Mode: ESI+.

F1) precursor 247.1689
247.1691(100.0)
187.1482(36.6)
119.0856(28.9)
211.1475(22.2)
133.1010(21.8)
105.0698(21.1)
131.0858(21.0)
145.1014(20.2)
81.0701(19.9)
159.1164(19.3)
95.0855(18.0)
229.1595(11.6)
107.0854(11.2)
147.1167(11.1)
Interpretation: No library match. No confident formula. Neutral losses: H2O to 229.1595, 2 H2O to 211.1475, C2H4O2 to 187.1482. Fragments with one fitting formula: 159.1164 C12H15+, 147.1167 C11H15+, 145.1014 C11H13+, 133.1010 C10H13+, 131.0858 C10H11+, 119.0856 C9H11+, 107.0854 C8H11+, 105.0698 C8H9+, 95.0855 C7H11+, 81.0701 C6H9+. RT = 262 s

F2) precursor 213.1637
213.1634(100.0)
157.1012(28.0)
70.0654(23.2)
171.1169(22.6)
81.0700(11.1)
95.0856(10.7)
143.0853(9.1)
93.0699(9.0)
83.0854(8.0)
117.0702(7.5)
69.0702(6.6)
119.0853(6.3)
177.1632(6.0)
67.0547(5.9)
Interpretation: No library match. No confident formula. Neutral losses: C3H6 to 171.1169, C4H8 to 157.1012. Fragments with one fitting formula: 171.1169 C13H15+, 157.1012 C12H13+, 143.0853 C11H11+, 119.0853 C9H11+, 117.0702 C9H9+, 95.0856 C7H11+, 93.0699 C7H9+, 83.0854 C6H11+, 81.0700 C6H9+, 69.0702 C5H9+, 67.0547 C5H7+. RT = 265 s

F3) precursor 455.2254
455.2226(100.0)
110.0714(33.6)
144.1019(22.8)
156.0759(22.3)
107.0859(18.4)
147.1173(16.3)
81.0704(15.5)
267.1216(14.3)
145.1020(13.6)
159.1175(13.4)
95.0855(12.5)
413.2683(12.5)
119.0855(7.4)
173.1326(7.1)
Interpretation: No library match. No confident formula. Fragments with one fitting formula: 173.1326 C13H17+, 147.1173 C11H15+, 144.1019 C7H14NO2+, 119.0855 C9H11+, 110.0714 C5H8N3+, 107.0859 C8H11+, 95.0855 C7H11+, 81.0704 C6H9+. Commonly read as 110.0714 (histidine immonium), though other structures fit. RT = 262 s

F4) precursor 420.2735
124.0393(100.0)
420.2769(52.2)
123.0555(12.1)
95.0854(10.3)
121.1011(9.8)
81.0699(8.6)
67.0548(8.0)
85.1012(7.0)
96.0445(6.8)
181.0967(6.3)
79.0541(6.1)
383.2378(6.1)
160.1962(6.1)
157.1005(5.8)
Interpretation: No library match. No confident formula. Fragments with one fitting formula: 157.1005 C12H13+, 124.0393 C6H6NO2+, 123.0555 C6H7N2O+, 121.1011 C9H13+, 96.0445 C5H6NO+, 95.0854 C7H11+, 85.1012 C6H13+, 81.0699 C6H9+, 79.0541 C6H7+, 67.0548 C5H7+. RT = 268 s

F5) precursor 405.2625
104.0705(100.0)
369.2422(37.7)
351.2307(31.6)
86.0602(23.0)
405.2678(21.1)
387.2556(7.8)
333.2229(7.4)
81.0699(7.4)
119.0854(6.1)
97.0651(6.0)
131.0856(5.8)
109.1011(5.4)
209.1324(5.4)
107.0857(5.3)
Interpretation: Ion formula C24H37O5+; adduct and structure open. A better scan would help confirm this. Some main peaks are unassigned, so the spectrum may be mixed. RT = 268 s

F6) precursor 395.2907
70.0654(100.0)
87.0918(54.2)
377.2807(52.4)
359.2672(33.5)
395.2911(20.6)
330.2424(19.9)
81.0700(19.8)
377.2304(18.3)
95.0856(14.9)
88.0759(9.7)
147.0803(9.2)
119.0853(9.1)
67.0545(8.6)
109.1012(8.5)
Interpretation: Likely formula C22H38N2O4 ([M+H]+, ion C22H39N2O4+). RT = 271 s.
Peak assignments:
  67.0545: C5H7+
  70.0654: C4H8N+
  81.0700: C6H9+
  87.0918: C4H11N2+
  88.0759: C4H10NO+
  95.0856: C7H11+
  109.1012: C8H13+
  119.0853: C9H11+
  147.0803: C10H11O+
  330.2424: C21H32NO2+ (loss of CH7NO2)
  377.2807: C22H37N2O3+ (loss of H2O)
  395.2911: C22H39N2O4+ precursor

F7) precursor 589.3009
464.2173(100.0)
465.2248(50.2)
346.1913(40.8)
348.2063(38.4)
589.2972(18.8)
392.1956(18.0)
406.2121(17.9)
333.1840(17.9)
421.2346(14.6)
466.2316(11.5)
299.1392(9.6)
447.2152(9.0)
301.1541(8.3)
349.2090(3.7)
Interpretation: Likely formula C33H40N4O6 ([M+H]+, ion C33H41N4O6+). Likely class: Tetrapyrroles and derivatives. RT = 260 s.
Candidates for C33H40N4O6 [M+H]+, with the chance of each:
  0.10 CC=C1C(=CC2=NC(=Cc3[nH]c(CC4NC(=O)C(CC)=C4C)c(C)c3CCC(=O)O)C(CCC(=O)O)=C2C)NC(=O)C1C (in silico)
  0.90 none of these
Peak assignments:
  299.1392: C17H19N2O3+
  301.1541: C17H21N2O3+
  333.1840: C23H25O2+
  346.1913: C22H24N3O+
  348.2063: C22H26N3O+
  392.1956: C23H26N3O3+
  406.2121: C24H28N3O3+
  421.2346: C22H33N2O6+
  447.2152: C28H31O5+
  464.2173: C26H30N3O5+
  466.2316: C26H32N3O5+
  589.2972: C33H41N4O6+ precursor

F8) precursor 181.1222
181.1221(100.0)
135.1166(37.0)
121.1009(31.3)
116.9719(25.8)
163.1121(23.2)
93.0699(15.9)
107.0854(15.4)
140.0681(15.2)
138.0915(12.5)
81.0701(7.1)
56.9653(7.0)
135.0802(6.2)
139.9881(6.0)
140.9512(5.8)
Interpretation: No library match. No confident formula. Neutral losses: H2O to 163.1121, CH2O2 to 135.1166, C2H6O to 135.0802, C2H4O2 to 121.1009. Fragments with one fitting formula: 163.1121 C11H15O+, 138.0915 C8H12NO+, 135.1166 C10H15+, 135.0802 C9H11O+, 121.1009 C9H13+, 107.0854 C8H11+, 93.0699 C7H9+, 81.0701 C6H9+. RT = 267 s

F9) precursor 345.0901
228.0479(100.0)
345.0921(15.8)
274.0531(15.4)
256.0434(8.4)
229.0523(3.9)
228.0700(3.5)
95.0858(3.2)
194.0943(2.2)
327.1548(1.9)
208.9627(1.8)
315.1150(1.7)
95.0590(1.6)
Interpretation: Likely formula C17H16N2O4S ([M+H]+, ion C17H17N2O4S+). A better scan would help confirm this. RT = 266 s.
Peak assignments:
  228.0479: C13H10NOS+
  256.0434: C14H10NO2S+ (loss of C3H7NO2)
  274.0531: C14H12NO3S+ (loss of C3H5NO)
  345.0921: C17H17N2O4S+ precursor

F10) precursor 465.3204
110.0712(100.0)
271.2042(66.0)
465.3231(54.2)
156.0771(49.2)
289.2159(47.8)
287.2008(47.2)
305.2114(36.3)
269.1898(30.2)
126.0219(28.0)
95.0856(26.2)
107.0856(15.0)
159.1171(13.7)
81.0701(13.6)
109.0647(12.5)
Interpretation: Best ion formula, uncertain: C27H45O6+. A better scan would help confirm this. RT = 259 s.
Peak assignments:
  81.0701: C6H9+
  95.0856: C7H11+
  107.0856: C8H11+
  109.0647: C7H9O+
  159.1171: C12H15+
  271.2042: C19H27O+
  287.2008: C19H27O2+
  289.2159: C19H29O2+
  305.2114: C19H29O3+
  465.3231: C27H45O6+ precursor

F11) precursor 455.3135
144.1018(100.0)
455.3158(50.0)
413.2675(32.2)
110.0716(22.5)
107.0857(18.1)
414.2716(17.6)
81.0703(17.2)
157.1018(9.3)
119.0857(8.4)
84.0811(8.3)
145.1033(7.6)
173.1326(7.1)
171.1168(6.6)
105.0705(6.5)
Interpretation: Ion formula C29H43O4+; adduct and structure open. A better scan would help confirm this. RT = 259 s

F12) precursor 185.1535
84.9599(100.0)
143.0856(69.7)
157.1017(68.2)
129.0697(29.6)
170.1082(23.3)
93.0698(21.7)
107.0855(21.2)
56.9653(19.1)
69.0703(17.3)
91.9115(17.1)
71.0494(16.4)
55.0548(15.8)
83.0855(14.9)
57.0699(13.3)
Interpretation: Likely formula C11H20O2 ([M+H]+, ion C11H21O2+). RT = 266 s

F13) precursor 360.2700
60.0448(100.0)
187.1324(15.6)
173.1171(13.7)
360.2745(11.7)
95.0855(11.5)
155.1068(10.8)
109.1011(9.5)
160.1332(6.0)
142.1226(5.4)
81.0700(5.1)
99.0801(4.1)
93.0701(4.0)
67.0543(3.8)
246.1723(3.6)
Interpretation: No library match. No confident formula. Fragments with one fitting formula: 160.1332 C8H18NO2+, 155.1068 C9H15O2+, 142.1226 C8H16NO+, 109.1011 C8H13+, 95.0855 C7H11+, 81.0700 C6H9+, 60.0448 C2H6NO+. RT = 262 s

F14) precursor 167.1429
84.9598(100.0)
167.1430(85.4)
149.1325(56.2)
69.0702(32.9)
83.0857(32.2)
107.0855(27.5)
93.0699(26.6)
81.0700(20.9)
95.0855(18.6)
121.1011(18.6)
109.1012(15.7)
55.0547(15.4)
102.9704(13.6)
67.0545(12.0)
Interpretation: Ion formula C11H19O+; adduct and structure open. RT = 265 s.
Peak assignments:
  55.0547: C4H7+
  67.0545: C5H7+
  69.0702: C5H9+ (loss of C6H10O)
  81.0700: C6H9+ (loss of C5H10O)
  83.0857: C6H11+ (loss of C5H8O)
  93.0699: C7H9+ (loss of C4H10O)
  95.0855: C7H11+ (loss of C4H8O)
  107.0855: C8H11+ (loss of C3H8O)
  109.1012: C8H13+ (loss of C3H6O)
  121.1011: C9H13+ (loss of C2H6O)
  149.1325: C11H17+ (loss of H2O)
  167.1430: C11H19O+ precursor

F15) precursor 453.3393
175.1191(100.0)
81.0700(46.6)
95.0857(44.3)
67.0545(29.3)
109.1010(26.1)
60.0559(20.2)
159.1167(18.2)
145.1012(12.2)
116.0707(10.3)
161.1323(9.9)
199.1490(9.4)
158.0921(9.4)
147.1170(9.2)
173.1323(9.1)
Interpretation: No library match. No confident formula. Fragments with one fitting formula: 173.1323 C13H17+, 161.1323 C12H17+, 159.1167 C12H15+, 158.0921 C6H12N3O2+, 147.1170 C11H15+, 145.1012 C11H13+, 116.0707 C5H10NO2+, 109.1010 C8H13+, 95.0857 C7H11+, 81.0700 C6H9+, 67.0545 C5H7+. RT = 265 s

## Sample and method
Sample origin: Mus musculus
Instrument: Q Exactive
Study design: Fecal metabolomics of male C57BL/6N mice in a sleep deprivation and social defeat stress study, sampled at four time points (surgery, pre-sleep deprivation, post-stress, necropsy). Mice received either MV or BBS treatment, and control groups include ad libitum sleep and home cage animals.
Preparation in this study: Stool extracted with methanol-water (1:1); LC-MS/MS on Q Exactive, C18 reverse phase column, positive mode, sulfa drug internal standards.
Sample: time: necropsy; extract: methanol-water (1:1); strain: C57BL/6N; material: stool; sleep: sleep deprivation; method: C18 reverse phase, positive mode, Q Exactive; latitude and longitude as deposited: 42.06 N, 87.67 W; treatment: BBS (control)
Dataset: ONR Primary - Stool
